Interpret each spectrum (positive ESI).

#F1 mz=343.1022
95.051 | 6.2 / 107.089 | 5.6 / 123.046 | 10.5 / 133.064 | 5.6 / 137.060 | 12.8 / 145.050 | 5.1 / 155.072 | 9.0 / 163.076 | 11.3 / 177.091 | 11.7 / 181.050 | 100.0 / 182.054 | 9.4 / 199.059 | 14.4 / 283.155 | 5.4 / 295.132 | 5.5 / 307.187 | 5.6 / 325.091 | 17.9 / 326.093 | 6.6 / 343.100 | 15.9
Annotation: C15H19O9+; most likely C15H18O9 as [M+H]+. No structure assigned. Eluted at 3.2 min.
Peak formulas, by exact mass: 343.100 = C15H19O9+ precursor; 325.091 = C15H17O8+ loss of H2O; 199.059 = C9H11O5+; 181.050 = C9H9O4+; 177.091 = C11H13O2+; 163.076 = C10H11O2+; 145.050 = C6H9O4+; 137.060 = C8H9O2+; 133.064 = C9H9O+

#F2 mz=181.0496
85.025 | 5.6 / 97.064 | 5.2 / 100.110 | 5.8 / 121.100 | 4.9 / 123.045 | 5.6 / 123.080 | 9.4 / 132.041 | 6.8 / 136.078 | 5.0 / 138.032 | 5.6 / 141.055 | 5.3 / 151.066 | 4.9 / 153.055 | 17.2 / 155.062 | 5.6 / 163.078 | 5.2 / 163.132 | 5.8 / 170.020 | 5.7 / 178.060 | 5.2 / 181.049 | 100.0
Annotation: C9H9O4+; most likely C9H8O4 as [M+H]+. No structure assigned. Eluted at 3.2 min.

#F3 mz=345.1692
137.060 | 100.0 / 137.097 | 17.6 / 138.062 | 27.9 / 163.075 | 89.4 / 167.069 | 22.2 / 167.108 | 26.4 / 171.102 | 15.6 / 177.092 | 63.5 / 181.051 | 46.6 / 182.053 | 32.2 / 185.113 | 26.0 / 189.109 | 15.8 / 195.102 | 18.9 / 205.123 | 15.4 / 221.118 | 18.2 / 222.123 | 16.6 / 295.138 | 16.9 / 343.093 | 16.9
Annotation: C20H25O5+; most likely C20H24O5 as [M+H]+. No structure assigned. Eluted at 3.2 min.

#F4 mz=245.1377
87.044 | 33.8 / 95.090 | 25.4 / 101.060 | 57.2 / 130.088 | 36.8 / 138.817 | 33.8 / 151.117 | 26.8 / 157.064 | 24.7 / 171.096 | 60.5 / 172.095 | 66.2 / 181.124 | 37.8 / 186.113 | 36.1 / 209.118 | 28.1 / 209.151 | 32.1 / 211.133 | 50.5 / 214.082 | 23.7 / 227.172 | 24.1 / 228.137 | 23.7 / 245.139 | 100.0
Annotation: Tentative composition C12H21O5+. This scan alone may not settle the call. Much of the strong signal is not assigned to this ion. Eluted at 3.2 min.

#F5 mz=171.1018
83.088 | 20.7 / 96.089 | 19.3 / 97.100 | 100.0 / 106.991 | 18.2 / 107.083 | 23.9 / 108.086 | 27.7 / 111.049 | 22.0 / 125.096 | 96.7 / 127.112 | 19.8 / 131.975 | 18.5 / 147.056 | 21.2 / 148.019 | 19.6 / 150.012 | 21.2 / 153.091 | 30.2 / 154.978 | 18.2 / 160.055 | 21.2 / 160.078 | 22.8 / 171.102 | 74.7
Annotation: Composition C9H15O3+; not identified further. Much of the strong signal is not assigned to this ion. Eluted at 3.2 min.

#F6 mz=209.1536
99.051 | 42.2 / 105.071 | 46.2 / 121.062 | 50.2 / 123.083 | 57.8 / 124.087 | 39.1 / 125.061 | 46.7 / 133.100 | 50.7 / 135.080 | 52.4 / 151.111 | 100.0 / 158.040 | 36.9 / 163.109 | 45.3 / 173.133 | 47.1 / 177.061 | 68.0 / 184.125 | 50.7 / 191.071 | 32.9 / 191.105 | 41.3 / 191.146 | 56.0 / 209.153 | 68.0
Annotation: Composition C13H21O2+; not identified further. Eluted at 3.2 min.

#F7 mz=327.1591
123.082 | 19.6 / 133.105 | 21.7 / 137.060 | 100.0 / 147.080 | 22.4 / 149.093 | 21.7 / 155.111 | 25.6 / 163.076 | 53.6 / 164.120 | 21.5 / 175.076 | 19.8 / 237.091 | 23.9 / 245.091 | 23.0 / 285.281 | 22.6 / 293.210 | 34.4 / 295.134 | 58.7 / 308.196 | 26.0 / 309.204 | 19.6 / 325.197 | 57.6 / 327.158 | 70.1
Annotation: Composition C20H23O4+; not identified further. Eluted at 3.2 min.

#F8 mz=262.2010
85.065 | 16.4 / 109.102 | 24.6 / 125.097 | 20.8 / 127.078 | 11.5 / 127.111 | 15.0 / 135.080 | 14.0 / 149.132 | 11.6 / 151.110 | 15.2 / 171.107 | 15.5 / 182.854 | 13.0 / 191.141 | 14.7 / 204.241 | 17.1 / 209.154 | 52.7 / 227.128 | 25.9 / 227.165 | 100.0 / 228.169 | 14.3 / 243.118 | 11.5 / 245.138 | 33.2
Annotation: Tentative composition C13H28NO4+. Eluted at 3.2 min.

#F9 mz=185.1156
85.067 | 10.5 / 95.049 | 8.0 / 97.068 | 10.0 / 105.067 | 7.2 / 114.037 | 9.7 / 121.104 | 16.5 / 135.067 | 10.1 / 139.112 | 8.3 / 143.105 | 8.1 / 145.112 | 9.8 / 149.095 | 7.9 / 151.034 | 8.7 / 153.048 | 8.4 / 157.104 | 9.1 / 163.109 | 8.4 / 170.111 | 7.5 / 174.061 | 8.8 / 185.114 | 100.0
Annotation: Precursor loses C2H2O to 143.105. Small ions: 139.112 C9H15O+. No formula scored well. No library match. Eluted at 3.2 min.

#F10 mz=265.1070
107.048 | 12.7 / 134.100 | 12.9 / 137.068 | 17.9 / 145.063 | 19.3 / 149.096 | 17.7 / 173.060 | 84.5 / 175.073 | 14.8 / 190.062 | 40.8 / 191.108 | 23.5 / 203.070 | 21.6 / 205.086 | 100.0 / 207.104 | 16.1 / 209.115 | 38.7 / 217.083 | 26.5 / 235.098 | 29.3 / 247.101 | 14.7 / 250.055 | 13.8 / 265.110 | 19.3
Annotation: Precursor loses C2H4O2 to 205.086. No formula scored well. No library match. Eluted at 3.3 min.

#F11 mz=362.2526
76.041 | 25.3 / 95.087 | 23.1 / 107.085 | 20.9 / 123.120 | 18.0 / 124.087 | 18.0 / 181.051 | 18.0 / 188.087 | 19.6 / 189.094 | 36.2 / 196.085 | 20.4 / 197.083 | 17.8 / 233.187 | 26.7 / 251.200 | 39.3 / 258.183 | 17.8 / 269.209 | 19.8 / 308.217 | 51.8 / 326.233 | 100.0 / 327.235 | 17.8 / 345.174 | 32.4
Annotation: Small ions: 107.085 C8H11+. No formula scored well. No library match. Eluted at 3.3 min.

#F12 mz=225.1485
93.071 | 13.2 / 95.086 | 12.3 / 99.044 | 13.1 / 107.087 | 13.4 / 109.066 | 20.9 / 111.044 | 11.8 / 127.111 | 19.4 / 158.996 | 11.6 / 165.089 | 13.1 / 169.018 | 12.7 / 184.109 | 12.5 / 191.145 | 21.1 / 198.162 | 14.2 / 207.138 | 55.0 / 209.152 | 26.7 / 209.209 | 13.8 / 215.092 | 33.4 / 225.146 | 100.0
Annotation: Precursor loses H2O to 207.138. Small ions: 111.044 C6H7O2+, 95.086 C7H11+. No formula scored well. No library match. Eluted at 3.4 min.

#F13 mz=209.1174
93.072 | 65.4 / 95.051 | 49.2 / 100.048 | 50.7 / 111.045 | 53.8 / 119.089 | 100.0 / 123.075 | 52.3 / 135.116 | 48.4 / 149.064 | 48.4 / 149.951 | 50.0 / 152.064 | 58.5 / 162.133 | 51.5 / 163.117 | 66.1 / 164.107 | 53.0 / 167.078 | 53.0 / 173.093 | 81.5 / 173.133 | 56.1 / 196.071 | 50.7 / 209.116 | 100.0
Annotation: Tentative composition C12H17O3+. Much of the strong signal is not assigned to this ion. Eluted at 3.4 min.

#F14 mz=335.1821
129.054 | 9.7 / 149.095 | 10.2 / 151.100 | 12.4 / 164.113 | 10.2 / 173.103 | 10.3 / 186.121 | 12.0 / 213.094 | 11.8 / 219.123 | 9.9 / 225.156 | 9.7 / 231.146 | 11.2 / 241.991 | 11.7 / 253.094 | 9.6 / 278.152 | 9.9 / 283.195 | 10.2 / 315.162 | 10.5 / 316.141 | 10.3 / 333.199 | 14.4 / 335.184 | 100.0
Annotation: Tentative composition C17H28NaO5+. This scan alone may not settle the call. Eluted at 3.4 min.

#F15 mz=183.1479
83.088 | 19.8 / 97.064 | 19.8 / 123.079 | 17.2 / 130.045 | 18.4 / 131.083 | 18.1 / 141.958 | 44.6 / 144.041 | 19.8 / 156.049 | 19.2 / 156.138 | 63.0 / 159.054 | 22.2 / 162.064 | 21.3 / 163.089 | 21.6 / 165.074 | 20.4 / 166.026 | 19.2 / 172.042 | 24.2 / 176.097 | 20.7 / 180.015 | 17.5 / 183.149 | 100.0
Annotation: Precursor loses HCN to 156.138. No formula scored well. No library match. Eluted at 3.4 min.

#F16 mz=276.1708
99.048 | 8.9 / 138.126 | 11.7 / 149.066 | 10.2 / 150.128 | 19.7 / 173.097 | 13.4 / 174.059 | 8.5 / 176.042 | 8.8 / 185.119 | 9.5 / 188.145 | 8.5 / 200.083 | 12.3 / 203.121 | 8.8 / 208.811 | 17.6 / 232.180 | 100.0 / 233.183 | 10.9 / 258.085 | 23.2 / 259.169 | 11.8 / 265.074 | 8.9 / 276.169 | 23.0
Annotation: C15H22N3O2+; most likely C15H21N3O2 as [M+H]+. No structure assigned. This scan alone may not settle the call. Eluted at 3.4 min.
Peak formulas, by exact mass: 276.169 = C15H22N3O2+ precursor; 259.169 = C15H21N3O+•; 232.180 = C14H22N3+ loss of CO2; 200.083 = C13H12O2+•; 150.128 = C10H16N+

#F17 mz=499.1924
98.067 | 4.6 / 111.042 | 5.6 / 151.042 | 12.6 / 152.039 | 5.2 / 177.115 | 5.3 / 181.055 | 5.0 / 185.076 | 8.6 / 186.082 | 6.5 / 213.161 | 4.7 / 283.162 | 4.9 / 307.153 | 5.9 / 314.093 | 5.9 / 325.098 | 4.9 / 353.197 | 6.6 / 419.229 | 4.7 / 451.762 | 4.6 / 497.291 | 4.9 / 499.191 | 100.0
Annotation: Tentative composition C25H32NaO9+. This ion alone may not settle the call. Eluted at 3.4 min.

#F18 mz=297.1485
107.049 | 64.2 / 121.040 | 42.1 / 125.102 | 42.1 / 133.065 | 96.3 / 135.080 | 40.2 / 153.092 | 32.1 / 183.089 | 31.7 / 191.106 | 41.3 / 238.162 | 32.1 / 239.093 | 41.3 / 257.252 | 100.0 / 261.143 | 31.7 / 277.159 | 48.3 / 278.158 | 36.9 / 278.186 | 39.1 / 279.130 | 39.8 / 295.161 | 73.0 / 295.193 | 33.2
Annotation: Composition C19H21O3+; not identified further. This scan alone may not settle the call. Much of the strong signal is not assigned to this ion. Eluted at 3.5 min.

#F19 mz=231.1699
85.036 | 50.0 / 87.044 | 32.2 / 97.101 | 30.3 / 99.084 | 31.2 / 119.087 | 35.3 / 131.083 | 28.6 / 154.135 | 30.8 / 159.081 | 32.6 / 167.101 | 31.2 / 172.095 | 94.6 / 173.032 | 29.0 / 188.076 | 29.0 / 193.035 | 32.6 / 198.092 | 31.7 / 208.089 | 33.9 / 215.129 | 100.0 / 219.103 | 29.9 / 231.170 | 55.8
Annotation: Precursor loses C3H9N to 172.095. Small ions: 97.101 C7H13+, 87.044 C4H7O2+. No formula scored well. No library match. Eluted at 3.5 min.

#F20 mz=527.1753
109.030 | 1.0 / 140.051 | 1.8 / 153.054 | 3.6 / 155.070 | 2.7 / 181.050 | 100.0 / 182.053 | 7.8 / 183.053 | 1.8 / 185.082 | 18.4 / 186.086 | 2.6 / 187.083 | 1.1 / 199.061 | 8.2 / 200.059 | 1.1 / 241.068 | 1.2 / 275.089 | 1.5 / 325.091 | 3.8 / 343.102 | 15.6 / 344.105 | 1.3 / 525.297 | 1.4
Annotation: Tentatively COc1cc(C(=O)OCC2OC(Oc3cc(OC)c(OC)c(OC)c3)C(O)C(O)C2O)cc(OC)c1O or a related isomer (C24H30O13, [M+H]+). Likely class: Tannins. Eluted at 3.5 min.
Peak formulas, by exact mass: 343.102 = C15H19O9+; 199.061 = C9H11O5+; 185.082 = C9H13O4+; 181.050 = C9H9O4+
Possible structures for C24H30O13 [M+H]+ (probability): COc1cc(C(=O)OCC2OC(Oc3cc(OC)c(OC)c(OC)c3)C(O)C(O)C2O)cc(OC)c1O: 0.12; COc1cc(OC)c(OC2OC(COC(=O)c3cc(OC)c(O)c(OC)c3)C(O)C(O)C2O)c(OC)c1 (in silico): 0.04; not listed: 0.84

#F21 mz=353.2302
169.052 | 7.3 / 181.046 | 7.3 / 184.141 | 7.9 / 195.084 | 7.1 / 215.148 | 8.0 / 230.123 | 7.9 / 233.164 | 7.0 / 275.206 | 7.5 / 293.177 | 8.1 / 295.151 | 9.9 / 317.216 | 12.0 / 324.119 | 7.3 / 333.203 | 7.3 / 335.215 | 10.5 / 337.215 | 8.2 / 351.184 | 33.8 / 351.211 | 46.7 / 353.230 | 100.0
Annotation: Tentative composition C18H34NaO5+. The call may need more than this one scan. Eluted at 3.5 min.

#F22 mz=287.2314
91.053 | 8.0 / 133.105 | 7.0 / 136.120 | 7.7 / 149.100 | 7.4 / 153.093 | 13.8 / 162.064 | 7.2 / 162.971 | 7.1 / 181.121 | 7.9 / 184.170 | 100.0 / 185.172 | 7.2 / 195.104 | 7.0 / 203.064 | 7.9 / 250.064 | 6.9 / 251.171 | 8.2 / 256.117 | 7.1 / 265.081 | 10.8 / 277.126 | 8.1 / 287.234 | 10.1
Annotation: Tentative composition C15H31N2O3+. This scan alone may not settle the call. Eluted at 3.5 min.
Peak formulas, by exact mass: 287.234 = C15H31N2O3+ precursor; 184.170 = C11H22NO+

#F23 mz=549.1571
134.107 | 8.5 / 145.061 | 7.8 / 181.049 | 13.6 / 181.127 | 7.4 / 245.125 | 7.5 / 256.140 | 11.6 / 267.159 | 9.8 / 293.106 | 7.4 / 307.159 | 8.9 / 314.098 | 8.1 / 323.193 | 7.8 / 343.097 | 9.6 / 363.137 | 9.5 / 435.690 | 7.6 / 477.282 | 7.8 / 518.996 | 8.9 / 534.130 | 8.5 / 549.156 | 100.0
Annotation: Composition C24H30NaO13+; not identified further. This ion alone may not settle the call. Eluted at 3.5 min.

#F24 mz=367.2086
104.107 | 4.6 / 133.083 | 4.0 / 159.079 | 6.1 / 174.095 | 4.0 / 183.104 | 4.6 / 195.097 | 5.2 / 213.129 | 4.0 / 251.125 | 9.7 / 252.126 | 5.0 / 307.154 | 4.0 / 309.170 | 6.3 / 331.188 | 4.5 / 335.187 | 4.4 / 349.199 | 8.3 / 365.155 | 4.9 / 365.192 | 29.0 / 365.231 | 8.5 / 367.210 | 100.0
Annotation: Tentative composition C18H32NaO6+. This ion alone may not settle the call. Eluted at 3.5 min.

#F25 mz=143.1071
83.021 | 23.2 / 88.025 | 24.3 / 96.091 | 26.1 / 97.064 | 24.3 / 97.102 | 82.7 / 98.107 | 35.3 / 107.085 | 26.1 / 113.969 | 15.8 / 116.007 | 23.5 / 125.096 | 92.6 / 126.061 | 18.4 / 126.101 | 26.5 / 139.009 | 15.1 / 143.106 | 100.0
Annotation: C8H15O2+; most likely C8H14O2 as [M+H]+. No structure assigned. This scan alone may not settle the call. Eluted at 3.6 min.
Peak formulas, by exact mass: 143.106 = C8H15O2+ precursor; 125.096 = C8H13O+ loss of H2O; 107.085 = C8H11+ loss of 2 H2O; 97.102 = C7H13+ loss of CH2O2; 97.064 = C6H9O+ loss of C2H6O
Possible structures for C8H14O2 [M+H]+ (probability): gamma-Octanolactone, CCCCC1CCC(=O)O1: 0.09; 3,6-Octanedione, CCC(=O)CCC(=O)CC: 0.04; 6-methylheptane-2,5-dione, CC(=O)CCC(=O)C(C)C: 0.03; 3-methylheptane-2,6-dione, CC(=O)CCC(C)C(C)=O: 0.03; 2,5-Octanedione, CCCC(=O)CCC(C)=O: 0.03; not listed: 0.78

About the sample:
Source: Homo sapiens
MS platform: maXis
Preparation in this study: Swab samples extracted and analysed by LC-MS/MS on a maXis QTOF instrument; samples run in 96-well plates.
Material: skin of right hand
Dataset: Amazon skin and environmental samples
Tags: Amazon, skin, environment
